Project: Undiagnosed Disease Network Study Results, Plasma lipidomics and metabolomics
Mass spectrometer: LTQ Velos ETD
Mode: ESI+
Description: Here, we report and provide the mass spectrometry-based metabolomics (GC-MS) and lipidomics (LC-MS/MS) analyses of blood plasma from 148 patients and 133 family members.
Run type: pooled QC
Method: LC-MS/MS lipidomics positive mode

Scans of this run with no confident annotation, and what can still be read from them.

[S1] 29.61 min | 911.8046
627.6085 [100.0] [C43H79O2+]
629.5806 [44.2]
628.5939 [17.4]
655.6046 [12.6] [C44H79O3+]
599.5511 [9.6]
630.5699 [8.3]
605.5953 [8.1]
607.6379 [4.4] [C41H83O2+]
601.5564 [3.5]
Result: C57H108NaO6+; most likely C57H108O6 as [M+Na]+. No structure assigned. Likely class: Glycerolipids. A better scan would help confirm this. Confidence 0.81.

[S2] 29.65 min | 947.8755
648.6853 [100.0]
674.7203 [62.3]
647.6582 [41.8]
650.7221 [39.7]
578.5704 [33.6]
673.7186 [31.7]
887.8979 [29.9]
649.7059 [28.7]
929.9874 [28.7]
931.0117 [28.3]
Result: Ion formula probably C59H115N2O6+. Another ion of the same compound would help confirm this.

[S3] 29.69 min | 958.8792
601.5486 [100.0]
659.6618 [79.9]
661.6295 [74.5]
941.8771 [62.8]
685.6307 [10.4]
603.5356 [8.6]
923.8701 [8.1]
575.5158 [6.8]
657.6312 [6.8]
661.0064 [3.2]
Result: Ion formula probably C61H116NO6+.

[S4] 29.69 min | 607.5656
607.5663 [100.0] [precursor]
95.0855 [48.4] [C7H11+]
109.1013 [35.6] [C8H13+]
97.1011 [24.4] [C7H13+]
123.1171 [21.7] [C9H15+]
111.1169 [14.2] [C8H15+]
267.2690 [13.0] [C18H35O+]
137.1328 [10.8] [C10H17+]
249.2586 [5.3] [C18H33+]
151.1483 [4.6] [C11H19+]
Result: Ion formula C39H75O4+; adduct and structure open. Likely class: Glycerolipids. Confidence 1.00.

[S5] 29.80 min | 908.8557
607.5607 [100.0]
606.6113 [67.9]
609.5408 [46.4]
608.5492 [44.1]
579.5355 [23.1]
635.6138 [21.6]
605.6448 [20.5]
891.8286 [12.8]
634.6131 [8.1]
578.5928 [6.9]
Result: Ion formula C57H112NO6+; adduct and structure open. The selected precursor is its M+2 isotope peak.

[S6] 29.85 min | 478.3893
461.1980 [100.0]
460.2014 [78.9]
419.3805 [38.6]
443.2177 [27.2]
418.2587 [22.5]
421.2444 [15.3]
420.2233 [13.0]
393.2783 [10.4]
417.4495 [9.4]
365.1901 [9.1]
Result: Ion formula probably C29H52NO4+. A better scan would help confirm this.

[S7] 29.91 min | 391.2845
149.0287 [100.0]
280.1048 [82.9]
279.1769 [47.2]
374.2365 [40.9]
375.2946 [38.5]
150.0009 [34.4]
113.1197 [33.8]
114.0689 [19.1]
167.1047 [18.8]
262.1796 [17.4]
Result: Ion formula C24H39O4+; adduct and structure open. A better scan would help confirm this. Much of the strong signal is not assigned to this ion.

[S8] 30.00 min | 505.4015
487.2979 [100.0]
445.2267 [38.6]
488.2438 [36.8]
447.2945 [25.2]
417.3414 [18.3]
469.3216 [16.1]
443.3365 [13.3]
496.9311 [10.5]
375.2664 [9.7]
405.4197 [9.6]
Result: Ion formula probably C30H53N2O4+. A better scan would help confirm this.

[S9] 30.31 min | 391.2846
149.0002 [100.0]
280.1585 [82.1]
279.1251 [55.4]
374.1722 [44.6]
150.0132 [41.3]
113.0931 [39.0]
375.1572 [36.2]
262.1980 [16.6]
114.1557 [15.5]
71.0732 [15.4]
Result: Ion formula C24H39O4+; adduct and structure open. A better scan would help confirm this. Much of the strong signal is not assigned to this ion.

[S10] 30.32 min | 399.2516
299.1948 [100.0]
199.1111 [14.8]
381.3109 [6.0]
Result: Ion formula C18H40O7P+; adduct and structure open. A better scan would help confirm this. Much of the strong signal is not assigned to this ion.

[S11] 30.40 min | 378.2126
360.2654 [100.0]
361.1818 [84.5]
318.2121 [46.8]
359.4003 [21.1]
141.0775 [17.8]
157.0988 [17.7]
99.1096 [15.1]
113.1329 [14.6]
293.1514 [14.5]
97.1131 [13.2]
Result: Fragments with one fitting formula: 141.0775 C5H9N4O+, 113.1329 C8H17+. No formula scored well. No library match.

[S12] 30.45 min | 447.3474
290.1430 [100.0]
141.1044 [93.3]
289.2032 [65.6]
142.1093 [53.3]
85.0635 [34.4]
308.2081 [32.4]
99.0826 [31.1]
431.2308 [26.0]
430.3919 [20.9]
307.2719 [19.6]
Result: Ion formula probably C28H47O4+. A better scan would help confirm this. Much of the strong signal is not assigned to this ion.

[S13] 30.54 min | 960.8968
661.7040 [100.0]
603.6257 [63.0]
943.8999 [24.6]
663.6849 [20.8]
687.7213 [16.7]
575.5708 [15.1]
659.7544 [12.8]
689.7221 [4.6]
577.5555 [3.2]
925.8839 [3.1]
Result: Ion formula probably C61H118NO6+. A better scan would help confirm this.

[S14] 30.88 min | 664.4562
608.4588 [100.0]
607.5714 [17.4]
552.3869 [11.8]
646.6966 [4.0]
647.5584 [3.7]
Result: Ion formula probably C42H64O4P+. The selected precursor is its M+1 isotope peak.

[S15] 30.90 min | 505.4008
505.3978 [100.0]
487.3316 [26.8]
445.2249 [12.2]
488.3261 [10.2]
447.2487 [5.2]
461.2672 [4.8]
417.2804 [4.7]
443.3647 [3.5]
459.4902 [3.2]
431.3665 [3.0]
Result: Ion formula probably C30H53N2O4+. A better scan would help confirm this.
